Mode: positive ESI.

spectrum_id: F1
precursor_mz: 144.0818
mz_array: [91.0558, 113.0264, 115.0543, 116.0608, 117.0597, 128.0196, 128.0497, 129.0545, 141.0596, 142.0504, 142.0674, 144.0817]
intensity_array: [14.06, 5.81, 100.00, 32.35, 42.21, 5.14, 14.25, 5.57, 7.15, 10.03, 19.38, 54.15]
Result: Best ion formula, uncertain: C10H10N+. This scan alone may not settle the call. It comes off at 37 s.

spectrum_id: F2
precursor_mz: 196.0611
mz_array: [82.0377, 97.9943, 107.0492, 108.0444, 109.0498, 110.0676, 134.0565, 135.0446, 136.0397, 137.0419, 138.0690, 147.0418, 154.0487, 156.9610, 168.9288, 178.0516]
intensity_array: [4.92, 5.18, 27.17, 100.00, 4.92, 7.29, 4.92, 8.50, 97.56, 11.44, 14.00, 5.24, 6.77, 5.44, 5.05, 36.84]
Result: Best structure, with high confidence: N-Acetyl Mesalazine, CC(=O)Nc1ccc(O)c(C(=O)O)c1 (C9H9NO4, [M+H]+). Class: Benzene and substituted derivatives. This scan alone may not settle the call. Estimated probability 0.91. It comes off at 43 s.
Peak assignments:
  136.0397 = C7H6NO2+ (C2H4O2 lost)
  135.0446 = C8H7O2+ (CH3NO2 lost)
  108.0444 = C6H6NO+ (C3H4O3 lost)
  107.0492 = C7H7O+ (C2H3NO3 lost)
Possible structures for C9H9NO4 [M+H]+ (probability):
  N-Acetyl Mesalazine, CC(=O)Nc1ccc(O)c(C(=O)O)c1, p=0.91
  other, p=0.09

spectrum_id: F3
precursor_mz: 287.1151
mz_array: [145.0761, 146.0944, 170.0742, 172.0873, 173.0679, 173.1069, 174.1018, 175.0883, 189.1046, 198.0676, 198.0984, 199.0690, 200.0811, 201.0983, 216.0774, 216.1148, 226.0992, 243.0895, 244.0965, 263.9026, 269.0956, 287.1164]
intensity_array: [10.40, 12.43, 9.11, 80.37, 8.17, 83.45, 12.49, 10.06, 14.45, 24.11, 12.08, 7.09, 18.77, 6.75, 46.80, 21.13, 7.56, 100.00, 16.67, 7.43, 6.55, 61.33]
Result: Losses from the precursor: C2H8NO4P to 146.0944. Low-mass fragments fit 173.1069 C11H13N2+, 145.0761 C9H9N2+. Formula candidates: C14H15N4O3+ (score 0.14, explains 59%). It comes off at 51 s.

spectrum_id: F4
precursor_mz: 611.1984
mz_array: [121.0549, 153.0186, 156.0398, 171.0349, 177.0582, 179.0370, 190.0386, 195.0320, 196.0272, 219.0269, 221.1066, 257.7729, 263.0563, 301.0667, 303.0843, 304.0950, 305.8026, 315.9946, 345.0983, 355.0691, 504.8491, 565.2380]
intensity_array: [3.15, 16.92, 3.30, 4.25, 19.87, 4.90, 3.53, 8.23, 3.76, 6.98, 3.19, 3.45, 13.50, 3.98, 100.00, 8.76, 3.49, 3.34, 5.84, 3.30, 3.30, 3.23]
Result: Ion formula C28H35O15+; adduct and structure open. This scan alone may not settle the call. It comes off at 102 s.

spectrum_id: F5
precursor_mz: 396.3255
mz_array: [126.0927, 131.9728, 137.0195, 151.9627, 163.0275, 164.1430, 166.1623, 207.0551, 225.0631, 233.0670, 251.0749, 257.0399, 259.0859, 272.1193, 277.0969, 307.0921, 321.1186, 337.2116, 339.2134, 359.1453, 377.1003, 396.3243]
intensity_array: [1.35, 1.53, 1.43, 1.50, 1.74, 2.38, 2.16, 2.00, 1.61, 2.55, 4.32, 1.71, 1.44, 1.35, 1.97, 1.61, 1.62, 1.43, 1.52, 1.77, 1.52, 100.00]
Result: Low-mass fragments fit 164.1430 C11H18N+. It comes off at 165 s.

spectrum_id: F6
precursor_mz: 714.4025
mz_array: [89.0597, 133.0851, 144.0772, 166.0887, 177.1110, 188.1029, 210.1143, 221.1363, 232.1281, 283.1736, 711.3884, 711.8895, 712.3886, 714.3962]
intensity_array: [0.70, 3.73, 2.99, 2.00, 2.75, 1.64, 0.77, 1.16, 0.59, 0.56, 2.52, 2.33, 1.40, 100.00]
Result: Low-mass fragments fit 144.0772 C5H10N3O2+, 89.0597 C4H9O2+. It comes off at 183 s.

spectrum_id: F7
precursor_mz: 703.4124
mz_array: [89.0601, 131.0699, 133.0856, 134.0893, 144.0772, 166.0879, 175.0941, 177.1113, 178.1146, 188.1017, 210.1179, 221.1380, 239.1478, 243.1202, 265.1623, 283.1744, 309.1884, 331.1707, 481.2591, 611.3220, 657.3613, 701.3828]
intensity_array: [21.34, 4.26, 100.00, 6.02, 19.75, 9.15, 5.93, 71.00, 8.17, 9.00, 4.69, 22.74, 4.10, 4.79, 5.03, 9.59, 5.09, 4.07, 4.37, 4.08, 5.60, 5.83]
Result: Low-mass fragments fit 144.0772 C5H10N3O2+, 89.0601 C4H9O2+. It comes off at 183 s.

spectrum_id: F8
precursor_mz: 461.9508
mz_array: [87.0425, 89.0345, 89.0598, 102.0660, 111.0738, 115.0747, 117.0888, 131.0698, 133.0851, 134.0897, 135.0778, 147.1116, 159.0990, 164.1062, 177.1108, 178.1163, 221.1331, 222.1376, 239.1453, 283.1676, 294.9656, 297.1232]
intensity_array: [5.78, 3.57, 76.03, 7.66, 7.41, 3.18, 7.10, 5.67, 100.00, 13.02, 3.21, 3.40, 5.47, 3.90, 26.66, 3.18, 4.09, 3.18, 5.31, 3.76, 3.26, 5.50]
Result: Low-mass fragments fit 102.0660 C3H8N3O+, 89.0598 C4H9O2+. It comes off at 184 s.

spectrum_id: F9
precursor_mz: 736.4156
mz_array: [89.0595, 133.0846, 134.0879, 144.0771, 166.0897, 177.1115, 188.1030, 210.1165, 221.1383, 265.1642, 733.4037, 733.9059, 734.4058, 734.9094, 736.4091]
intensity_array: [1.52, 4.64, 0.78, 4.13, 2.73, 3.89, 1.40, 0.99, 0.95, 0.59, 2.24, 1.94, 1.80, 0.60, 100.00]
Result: Low-mass fragments fit 144.0771 C5H10N3O2+, 89.0595 C4H9O2+. It comes off at 186 s.

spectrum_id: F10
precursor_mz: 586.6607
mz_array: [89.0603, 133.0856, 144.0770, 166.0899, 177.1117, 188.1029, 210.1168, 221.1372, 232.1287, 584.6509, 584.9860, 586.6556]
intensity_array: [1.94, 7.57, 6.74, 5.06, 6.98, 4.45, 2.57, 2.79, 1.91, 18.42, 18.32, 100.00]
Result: Low-mass fragments fit 144.0770 C5H10N3O2+, 89.0603 C4H9O2+. It comes off at 199 s.

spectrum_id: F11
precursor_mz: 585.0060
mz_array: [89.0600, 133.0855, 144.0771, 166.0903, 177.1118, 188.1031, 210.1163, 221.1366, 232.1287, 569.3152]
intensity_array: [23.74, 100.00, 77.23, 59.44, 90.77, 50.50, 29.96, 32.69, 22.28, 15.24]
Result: Low-mass fragments fit 144.0771 C5H10N3O2+, 89.0600 C4H9O2+. It comes off at 200 s.

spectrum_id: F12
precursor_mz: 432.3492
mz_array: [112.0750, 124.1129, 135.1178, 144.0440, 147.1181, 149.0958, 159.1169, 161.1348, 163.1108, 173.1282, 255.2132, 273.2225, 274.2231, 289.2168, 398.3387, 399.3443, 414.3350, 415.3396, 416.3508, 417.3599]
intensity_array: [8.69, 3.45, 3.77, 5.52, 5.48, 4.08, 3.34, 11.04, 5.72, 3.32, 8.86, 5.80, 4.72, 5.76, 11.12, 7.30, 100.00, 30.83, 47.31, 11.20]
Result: Ion formula C27H46NO3+; adduct and structure open. It comes off at 214 s.

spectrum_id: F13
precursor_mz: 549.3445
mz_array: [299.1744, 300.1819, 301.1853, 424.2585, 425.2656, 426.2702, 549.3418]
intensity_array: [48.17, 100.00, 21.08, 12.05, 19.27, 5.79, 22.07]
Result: Ion formula C32H45N4O4+; adduct and structure open. This scan alone may not settle the call. It comes off at 221 s.

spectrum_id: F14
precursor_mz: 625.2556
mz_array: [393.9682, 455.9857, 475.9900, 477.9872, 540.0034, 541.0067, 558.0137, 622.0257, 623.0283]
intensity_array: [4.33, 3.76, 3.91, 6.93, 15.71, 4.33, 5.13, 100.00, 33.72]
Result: Best ion formula, uncertain: C36H37N2O8+. Some main peaks are unassigned, so the spectrum may be mixed. It comes off at 245 s.

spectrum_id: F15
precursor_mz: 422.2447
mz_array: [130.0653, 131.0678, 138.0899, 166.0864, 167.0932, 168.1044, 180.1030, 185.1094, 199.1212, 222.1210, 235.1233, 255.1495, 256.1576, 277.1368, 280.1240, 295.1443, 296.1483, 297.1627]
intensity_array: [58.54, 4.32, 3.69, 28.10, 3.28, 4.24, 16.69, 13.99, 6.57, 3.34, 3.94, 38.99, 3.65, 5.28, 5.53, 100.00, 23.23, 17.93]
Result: Likely formula C25H31N3O3 ([M+H]+, ion C25H32N3O3+). This scan alone may not settle the call. Estimated probability 0.75. It comes off at 263 s.
Peak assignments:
  295.1443 = C18H19N2O2+ (C7H13NO lost)
  255.1495 = C16H19N2O+ (C9H13NO2 lost)
  166.0864 = C9H12NO2+
  130.0653 = C9H8N+

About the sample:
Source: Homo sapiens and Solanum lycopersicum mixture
Acquired on: maXis
Preparation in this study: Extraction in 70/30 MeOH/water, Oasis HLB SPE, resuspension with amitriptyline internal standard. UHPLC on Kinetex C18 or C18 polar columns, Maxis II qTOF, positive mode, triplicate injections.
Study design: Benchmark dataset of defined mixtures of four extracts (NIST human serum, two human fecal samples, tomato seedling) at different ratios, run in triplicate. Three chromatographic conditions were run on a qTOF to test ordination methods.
Extract: 70/30 methanol/water, SPE Oasis HLB
Serum percent: 0
Material: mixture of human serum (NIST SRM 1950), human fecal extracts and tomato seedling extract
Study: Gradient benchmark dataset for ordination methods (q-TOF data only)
